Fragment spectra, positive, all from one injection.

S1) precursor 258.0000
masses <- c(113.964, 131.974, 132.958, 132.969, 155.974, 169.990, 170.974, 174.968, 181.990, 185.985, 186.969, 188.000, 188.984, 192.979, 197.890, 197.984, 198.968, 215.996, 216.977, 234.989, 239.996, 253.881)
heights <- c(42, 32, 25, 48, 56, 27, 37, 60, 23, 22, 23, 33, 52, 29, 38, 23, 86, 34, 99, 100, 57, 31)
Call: Reads as inorganic or metal-containing ion. (p = 0.80). Retention 12.2 min.

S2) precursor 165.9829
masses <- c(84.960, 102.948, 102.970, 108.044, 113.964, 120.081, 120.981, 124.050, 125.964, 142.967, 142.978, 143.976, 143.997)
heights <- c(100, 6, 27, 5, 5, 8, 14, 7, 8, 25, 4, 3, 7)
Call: Reads as inorganic or metal-containing ion. (p = 0.80). Retention 12.2 min.

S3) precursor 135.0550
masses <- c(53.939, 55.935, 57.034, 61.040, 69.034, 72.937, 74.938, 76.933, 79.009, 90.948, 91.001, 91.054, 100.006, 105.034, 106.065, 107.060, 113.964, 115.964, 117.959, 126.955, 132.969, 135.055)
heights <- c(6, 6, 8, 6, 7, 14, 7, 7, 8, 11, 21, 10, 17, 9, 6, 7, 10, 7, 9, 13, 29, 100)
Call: Best ion formula, uncertain: C7H7N2O+. The call may need more than this one scan. Retention 12.2 min.

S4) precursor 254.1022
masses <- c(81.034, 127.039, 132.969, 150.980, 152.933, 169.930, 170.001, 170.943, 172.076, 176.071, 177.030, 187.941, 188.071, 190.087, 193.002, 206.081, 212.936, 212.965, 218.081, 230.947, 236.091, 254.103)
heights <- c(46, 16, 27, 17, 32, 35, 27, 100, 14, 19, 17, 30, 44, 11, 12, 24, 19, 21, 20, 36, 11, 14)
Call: Best ion formula, uncertain: C12H16NO5+. Much of the strong signal is not assigned to this ion. Retention 12.3 min.

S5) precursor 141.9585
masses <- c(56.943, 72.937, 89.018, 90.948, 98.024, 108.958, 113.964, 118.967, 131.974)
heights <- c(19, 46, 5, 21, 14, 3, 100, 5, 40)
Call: Reads as inorganic or metal-containing ion. (p = 0.80). Retention 12.3 min.

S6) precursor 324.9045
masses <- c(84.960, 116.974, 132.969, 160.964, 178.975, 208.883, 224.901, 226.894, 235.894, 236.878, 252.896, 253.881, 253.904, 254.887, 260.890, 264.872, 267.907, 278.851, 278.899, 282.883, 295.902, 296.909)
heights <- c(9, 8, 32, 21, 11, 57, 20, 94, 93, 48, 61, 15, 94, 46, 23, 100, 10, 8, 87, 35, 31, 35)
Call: Reads as inorganic or metal-containing ion. (p = 0.80). Retention 12.3 min.

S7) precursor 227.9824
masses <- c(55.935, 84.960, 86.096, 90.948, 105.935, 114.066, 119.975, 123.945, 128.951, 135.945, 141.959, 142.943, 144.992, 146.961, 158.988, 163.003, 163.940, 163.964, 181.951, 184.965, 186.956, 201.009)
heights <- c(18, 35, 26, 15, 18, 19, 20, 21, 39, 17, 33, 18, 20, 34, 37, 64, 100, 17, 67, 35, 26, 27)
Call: Reads as inorganic or metal-containing ion. (p = 0.80). Retention 12.3 min.

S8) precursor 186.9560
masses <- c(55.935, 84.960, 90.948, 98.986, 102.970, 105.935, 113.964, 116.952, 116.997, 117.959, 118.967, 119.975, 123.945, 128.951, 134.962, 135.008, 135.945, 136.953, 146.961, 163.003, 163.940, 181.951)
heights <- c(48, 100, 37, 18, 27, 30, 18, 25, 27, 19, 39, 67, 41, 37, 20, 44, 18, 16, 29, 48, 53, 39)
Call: Reads as inorganic or metal-containing ion. (p = 0.80). Retention 12.3 min.

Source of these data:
Source: Homo sapiens
Acquired on: Q Exactive
Preparation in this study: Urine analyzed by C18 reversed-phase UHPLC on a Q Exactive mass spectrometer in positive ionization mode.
Run details: method: C18 RP-UHPLC positive mode, Q Exactive; material: urine; clinical group: type 1 diabetes
Project: SEED Grants - - Urine
